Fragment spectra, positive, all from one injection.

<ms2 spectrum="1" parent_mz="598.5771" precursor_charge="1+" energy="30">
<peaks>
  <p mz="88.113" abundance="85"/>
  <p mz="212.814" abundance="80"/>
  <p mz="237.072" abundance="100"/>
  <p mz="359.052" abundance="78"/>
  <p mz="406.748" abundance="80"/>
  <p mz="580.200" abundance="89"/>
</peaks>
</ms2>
Best ion formula, uncertain: C37H76NO4+. Much of the strong signal is not assigned to this ion. Retention 1074 s.

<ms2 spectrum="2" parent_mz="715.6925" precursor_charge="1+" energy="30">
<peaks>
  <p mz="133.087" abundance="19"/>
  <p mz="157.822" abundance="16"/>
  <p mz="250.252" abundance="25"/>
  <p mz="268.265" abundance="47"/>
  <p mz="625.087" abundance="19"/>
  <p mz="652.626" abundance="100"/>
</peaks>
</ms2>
Best ion formula, uncertain: C43H91N2O5+. A better scan would help confirm this. Retention 1074 s.

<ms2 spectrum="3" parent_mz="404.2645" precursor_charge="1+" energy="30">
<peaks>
  <p mz="56.985" abundance="15"/>
  <p mz="59.060" abundance="18"/>
  <p mz="74.097" abundance="20" label="C4H12N+"/>
  <p mz="88.112" abundance="100" label="C5H14N+"/>
  <p mz="169.086" abundance="20" label="C9H13O3+"/>
  <p mz="200.973" abundance="18"/>
  <p mz="201.040" abundance="20"/>
  <p mz="289.310" abundance="19"/>
</peaks>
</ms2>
Best ion formula, uncertain: C20H38NO7+. Another ion of the same compound would help confirm this. Retention 1074 s.

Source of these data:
MS platform: Thermo Orbitrap ID-X Tribrid
Method: positive mode lipidomics, C18
Run type: pooled QC
Sample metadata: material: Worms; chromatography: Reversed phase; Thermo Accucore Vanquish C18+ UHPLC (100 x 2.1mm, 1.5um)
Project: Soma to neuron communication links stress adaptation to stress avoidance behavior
